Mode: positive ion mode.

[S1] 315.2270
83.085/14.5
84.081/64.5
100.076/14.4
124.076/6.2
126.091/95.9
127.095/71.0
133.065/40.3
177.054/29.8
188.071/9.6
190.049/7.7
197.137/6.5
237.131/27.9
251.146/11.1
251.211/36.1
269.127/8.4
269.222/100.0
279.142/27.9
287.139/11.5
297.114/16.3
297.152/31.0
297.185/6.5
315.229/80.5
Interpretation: Tentative composition C16H31N2O4+. Estimated probability 0.66. Retention time: 11.2 min.
Peak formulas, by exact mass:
- 83.085 C6H11+
- 84.081 C5H10N+
- 100.076 C5H10NO+
- 124.076 C7H10NO+
- 126.091 C7H12NO+
- 133.065 C9H9O+
- 251.211 C15H27N2O+ (loss of CH2O2 + H2O)
- 269.222 C15H29N2O2+ (loss of CH2O2)
- 315.229 C16H31N2O4+ (precursor)

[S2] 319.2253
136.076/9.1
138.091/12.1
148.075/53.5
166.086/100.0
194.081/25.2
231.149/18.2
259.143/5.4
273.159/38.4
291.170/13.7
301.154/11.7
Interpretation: Formula: undetermined. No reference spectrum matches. Retention time: 11.3 min.

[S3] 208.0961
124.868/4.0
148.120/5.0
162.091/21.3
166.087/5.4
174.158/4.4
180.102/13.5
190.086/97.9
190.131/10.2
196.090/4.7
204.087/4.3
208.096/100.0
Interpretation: C11H14NO3+; most likely C11H13NO3 as [M+H]+. No structure assigned. Estimated probability 0.82. Retention time: 11.3 min.
Peak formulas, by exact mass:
- 162.091 C10H12NO+ (loss of CH2O2)
- 166.087 C9H12NO2+ (loss of C2H2O)
- 180.102 C10H14NO2+ (loss of CO)
- 190.086 C11H12NO2+ (loss of H2O)
- 208.096 C11H14NO3+ (precursor)

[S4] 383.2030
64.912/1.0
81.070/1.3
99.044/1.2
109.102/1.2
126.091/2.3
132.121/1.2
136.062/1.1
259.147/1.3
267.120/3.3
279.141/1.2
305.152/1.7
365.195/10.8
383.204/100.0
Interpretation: Low-mass fragments fit 126.091 C7H12NO+, 109.102 C8H13+, 99.044 C5H7O2+, 81.070 C6H9+. Formula: undetermined. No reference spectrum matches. Retention time: 11.4 min.

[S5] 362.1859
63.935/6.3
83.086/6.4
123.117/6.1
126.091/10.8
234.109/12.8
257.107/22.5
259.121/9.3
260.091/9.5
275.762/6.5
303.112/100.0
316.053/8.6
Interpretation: Precursor loses C3H9N to 303.112. Low-mass fragments fit 126.091 C7H12NO+, 123.117 C9H15+, 83.086 C6H11+. Ranked ion formulas (unconfirmed): C22H24N3O2+, score 0.50. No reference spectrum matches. Retention time: 11.4 min.

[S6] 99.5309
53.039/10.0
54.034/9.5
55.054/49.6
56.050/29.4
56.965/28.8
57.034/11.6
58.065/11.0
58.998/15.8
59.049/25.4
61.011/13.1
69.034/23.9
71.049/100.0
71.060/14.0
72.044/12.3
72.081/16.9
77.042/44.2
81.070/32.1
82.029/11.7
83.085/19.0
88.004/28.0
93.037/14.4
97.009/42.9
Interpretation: Formula: undetermined. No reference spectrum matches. Retention time: 11.5 min.

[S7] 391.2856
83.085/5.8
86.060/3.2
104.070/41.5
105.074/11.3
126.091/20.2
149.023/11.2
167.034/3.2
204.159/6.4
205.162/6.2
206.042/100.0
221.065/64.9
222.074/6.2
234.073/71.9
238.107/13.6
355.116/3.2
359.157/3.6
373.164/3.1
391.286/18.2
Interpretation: Low-mass fragments fit 126.091 C7H12NO+, 104.070 C4H10NO2+, 83.085 C6H11+. Formula: undetermined. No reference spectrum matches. Retention time: 11.5 min.

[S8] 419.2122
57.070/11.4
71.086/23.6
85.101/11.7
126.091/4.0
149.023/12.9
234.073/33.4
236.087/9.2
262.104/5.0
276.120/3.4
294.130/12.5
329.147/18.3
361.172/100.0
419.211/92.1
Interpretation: Tentative composition C17H31N4O8+. This spectrum alone may not be enough to confirm it. Estimated probability 0.51. Retention time: 11.5 min.
Peak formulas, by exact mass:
- 57.070 C4H9+
- 71.086 C5H11+
- 85.101 C6H13+
- 149.023 C8H5O3+
- 236.087 C7H14N3O6+
- 262.104 C9H16N3O6+
- 329.147 C15H23NO7+•
- 361.172 C14H25N4O7+ (loss of C3H6O)
- 419.211 C17H31N4O8+ (precursor)

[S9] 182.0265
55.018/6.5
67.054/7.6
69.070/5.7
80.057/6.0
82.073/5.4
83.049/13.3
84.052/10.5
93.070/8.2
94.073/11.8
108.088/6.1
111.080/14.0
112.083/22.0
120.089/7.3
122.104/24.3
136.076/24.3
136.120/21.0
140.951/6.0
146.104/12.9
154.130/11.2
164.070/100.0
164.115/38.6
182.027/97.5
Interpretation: Low-mass fragments fit 83.049 C5H7O+, 67.054 C5H7+, 55.018 C3H3O+. Formula: undetermined. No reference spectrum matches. Retention time: 11.6 min.

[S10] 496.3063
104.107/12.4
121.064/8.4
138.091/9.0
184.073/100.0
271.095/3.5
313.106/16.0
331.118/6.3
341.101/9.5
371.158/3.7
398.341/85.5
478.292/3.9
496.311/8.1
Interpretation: Low-mass fragments fit 138.091 C8H12NO+, 121.064 C8H9O+, 104.107 C5H14NO+. Ranked ion formulas (unconfirmed): C27H46NO5S+, score 0.24. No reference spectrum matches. Retention time: 11.6 min.

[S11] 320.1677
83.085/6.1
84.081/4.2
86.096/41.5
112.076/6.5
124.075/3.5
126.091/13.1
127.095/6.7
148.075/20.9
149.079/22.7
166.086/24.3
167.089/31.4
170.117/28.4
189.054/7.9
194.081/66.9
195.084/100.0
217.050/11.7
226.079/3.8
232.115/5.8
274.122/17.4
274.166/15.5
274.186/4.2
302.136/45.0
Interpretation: Composition C17H23N2O4+; not identified further. The selected precursor is its M+1 isotope peak. Estimated probability 0.93. Retention time: 11.6 min.

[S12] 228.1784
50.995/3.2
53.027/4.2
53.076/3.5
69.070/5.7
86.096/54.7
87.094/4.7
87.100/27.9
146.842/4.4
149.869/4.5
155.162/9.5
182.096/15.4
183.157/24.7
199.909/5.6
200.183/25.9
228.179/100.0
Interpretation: Composition C12H23N2O2+; not identified further. The selected precursor is its M+1 isotope peak. Retention time: 11.7 min.

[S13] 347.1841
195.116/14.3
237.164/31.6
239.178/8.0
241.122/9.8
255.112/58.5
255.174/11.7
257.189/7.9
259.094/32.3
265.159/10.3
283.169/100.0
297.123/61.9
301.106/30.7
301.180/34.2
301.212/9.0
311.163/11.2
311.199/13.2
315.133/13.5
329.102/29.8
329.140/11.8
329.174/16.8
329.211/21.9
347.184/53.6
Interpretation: Composition C20H27O5+; not identified further. Retention time: 11.8 min.

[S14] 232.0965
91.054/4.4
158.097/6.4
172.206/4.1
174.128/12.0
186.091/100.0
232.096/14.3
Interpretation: C13H14NO3+; most likely C13H13NO3 as [M+H]+. No structure assigned. Estimated probability 0.90. Retention time: 11.8 min.
Peak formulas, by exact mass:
- 91.054 C7H7+
- 158.097 C11H12N+ (loss of C2H2O3)
- 186.091 C12H12NO+ (loss of CH2O2)
- 232.096 C13H14NO3+ (precursor)
Chance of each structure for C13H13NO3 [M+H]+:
- (4,6-Dimethyl-2-oxo-2H-quinolin-1-yl)-acetic acid, Cc1ccc2c(c1)c(C)cc(=O)n2CC(=O)O (0.15)
- not listed (0.85)

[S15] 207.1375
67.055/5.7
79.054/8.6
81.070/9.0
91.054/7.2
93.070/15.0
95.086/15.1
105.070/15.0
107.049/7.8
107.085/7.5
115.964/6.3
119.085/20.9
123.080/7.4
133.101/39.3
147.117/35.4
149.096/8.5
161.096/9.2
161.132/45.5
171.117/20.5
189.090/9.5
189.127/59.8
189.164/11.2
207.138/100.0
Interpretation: Composition C13H19O2+; not identified further. A better scan would help confirm this. Estimated probability 0.97. Retention time: 11.9 min.
Peak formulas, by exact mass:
- 67.055 C5H7+
- 79.054 C6H7+
- 81.070 C6H9+
- 91.054 C7H7+
- 93.070 C7H9+
- 95.086 C7H11+
- 105.070 C8H9+
- 107.049 C7H7O+
- 107.085 C8H11+
- 119.085 C9H11+ (loss of C4H8O2)
- 123.080 C8H11O+ (loss of C5H8O)
- 133.101 C10H13+ (loss of C3H6O2)
- 147.117 C11H15+ (loss of C2H4O2)
- 149.096 C10H13O+ (loss of C3H6O)
- 161.096 C11H13O+ (loss of C2H6O)
- 161.132 C12H17+ (loss of CH2O2)
- 171.117 C13H15+ (loss of 2 H2O)
- 189.127 C13H17O+ (loss of H2O)
- 207.138 C13H19O2+ (precursor)

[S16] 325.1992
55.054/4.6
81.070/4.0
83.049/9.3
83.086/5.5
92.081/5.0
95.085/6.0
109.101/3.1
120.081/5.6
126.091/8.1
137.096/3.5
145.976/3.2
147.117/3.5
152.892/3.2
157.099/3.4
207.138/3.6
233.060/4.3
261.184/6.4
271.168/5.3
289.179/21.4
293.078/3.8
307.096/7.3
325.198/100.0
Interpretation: Precursor loses 2 H2O to 289.179, 3 H2O to 271.168, CH2O2 + H2O to 261.184. Low-mass fragments fit 147.117 C11H15+, 137.096 C9H13O+, 126.091 C7H12NO+, 120.081 C8H10N+, 109.101 C8H13+, 95.085 C7H11+, 83.086 C6H11+, 83.049 C5H7O+, 81.070 C6H9+, 55.054 C4H7+. Formula: undetermined. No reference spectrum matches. Retention time: 11.9 min.

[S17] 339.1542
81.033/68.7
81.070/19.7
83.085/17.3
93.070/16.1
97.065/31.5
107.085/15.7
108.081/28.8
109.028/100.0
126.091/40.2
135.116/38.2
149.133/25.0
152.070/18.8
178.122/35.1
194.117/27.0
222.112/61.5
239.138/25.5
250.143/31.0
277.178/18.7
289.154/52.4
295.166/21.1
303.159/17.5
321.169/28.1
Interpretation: Tentative composition C16H23N2O6+. Estimated probability 0.60. Retention time: 11.9 min.
Peak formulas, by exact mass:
- 81.033 C5H5O+
- 81.070 C6H9+
- 83.085 C6H11+
- 93.070 C7H9+
- 97.065 C6H9O+
- 107.085 C8H11+
- 108.081 C7H10N+
- 109.028 C6H5O2+
- 126.091 C7H12NO+
- 135.116 C10H15+
- 149.133 C11H17+
- 152.070 C8H10NO2+
- 178.122 C11H16NO+
- 194.117 C11H16NO2+
- 222.112 C12H16NO3+
- 239.138 C12H19N2O3+
- 250.143 C14H20NO3+ (loss of C2H3NO3)

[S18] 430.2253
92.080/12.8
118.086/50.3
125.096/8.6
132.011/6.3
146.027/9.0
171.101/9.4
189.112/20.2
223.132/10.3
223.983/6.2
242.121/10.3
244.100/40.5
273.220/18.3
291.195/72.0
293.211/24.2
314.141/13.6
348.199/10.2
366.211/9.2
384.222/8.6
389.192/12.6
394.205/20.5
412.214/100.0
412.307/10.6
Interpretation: Tentative composition C21H36NO6S+. Estimated probability 0.60. Retention time: 11.9 min.
Peak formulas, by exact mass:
- 118.086 C5H12NO2+
- 125.096 C8H13O+
- 132.011 C4H6NO2S+
- 146.027 C5H8NO2S+
- 171.101 C9H15O3+
- 189.112 C9H17O4+
- 223.132 C13H19O3+
- 242.121 C12H20NO2S+
- 244.100 C11H18NO3S+
- 273.220 C19H29O+
- 291.195 C18H27O3+
- 293.211 C18H29O3+
- 314.141 C15H24NO4S+
- 348.199 C20H30NO2S+ (loss of CH6O4)
- 394.205 C21H32NO4S+ (loss of 2 H2O)
- 412.214 C21H34NO5S+ (loss of H2O)

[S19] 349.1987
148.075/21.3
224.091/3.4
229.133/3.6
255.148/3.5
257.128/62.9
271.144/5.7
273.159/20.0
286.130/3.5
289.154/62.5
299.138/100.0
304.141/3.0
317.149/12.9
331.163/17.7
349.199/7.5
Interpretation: Tentative composition C20H29O5+. This spectrum alone may not be enough to confirm it. Much of the strong signal is not assigned to this ion. Retention time: 12.0 min.

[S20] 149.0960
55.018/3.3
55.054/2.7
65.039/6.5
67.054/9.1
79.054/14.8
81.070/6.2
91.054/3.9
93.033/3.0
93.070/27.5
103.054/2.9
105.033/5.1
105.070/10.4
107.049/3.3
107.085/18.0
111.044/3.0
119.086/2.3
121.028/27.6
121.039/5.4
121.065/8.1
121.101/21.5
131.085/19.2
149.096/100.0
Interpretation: Composition C10H13O+; not identified further. Estimated probability 1.00. Retention time: 12.0 min.
Peak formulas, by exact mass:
- 55.018 C3H3O+ (loss of C7H10)
- 55.054 C4H7+ (loss of C6H6O)
- 65.039 C5H5+ (loss of C5H8O)
- 67.054 C5H7+ (loss of C5H6O)
- 79.054 C6H7+ (loss of C4H6O)
- 81.070 C6H9+ (loss of C4H4O)
- 91.054 C7H7+ (loss of C3H6O)
- 93.033 C6H5O+ (loss of C4H8)
- 93.070 C7H9+ (loss of C3H4O)
- 103.054 C8H7+ (loss of C2H6O)
- 105.033 C7H5O+ (loss of C3H8)
- 105.070 C8H9+ (loss of C2H4O)
- 107.049 C7H7O+ (loss of C3H6)
- 107.085 C8H11+ (loss of C2H2O)
- 119.086 C9H11+ (loss of CH2O)
- 121.065 C8H9O+ (loss of C2H4)
- 121.101 C9H13+ (loss of CO)
- 131.085 C10H11+ (loss of H2O)
- 149.096 C10H13O+ (precursor)

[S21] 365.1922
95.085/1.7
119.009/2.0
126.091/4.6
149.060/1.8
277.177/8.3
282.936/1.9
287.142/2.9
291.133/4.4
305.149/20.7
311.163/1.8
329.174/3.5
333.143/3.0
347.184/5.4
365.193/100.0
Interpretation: Tentative composition C18H30NaO6+. This spectrum alone may not be enough to confirm it. Retention time: 12.0 min.

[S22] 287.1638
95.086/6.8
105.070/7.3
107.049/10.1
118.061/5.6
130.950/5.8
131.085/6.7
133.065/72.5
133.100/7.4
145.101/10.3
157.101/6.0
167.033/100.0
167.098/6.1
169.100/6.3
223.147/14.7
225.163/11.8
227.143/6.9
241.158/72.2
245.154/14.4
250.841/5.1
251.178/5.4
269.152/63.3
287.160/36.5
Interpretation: Composition C18H23O3+; not identified further. Estimated probability 0.96. Retention time: 12.3 min.
Peak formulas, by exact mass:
- 95.086 C7H11+
- 105.070 C8H9+
- 107.049 C7H7O+
- 131.085 C10H11+
- 133.065 C9H9O+
- 133.100 C10H13+
- 145.101 C11H13+
- 157.101 C12H13+
- 223.147 C17H19+ (loss of CH2O2 + H2O)
- 225.163 C17H21+ (loss of CH2O3)
- 227.143 C16H19O+ (loss of C2H4O2)
- 241.158 C17H21O+ (loss of CH2O2)
- 245.154 C16H21O2+ (loss of C2H2O)
- 269.152 C18H21O2+ (loss of H2O)
- 287.160 C18H23O3+ (precursor)

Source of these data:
Sample origin: Homo sapiens
Material: stool
Treatment: vegan diet
Method: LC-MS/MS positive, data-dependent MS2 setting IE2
Extract: wet
Study: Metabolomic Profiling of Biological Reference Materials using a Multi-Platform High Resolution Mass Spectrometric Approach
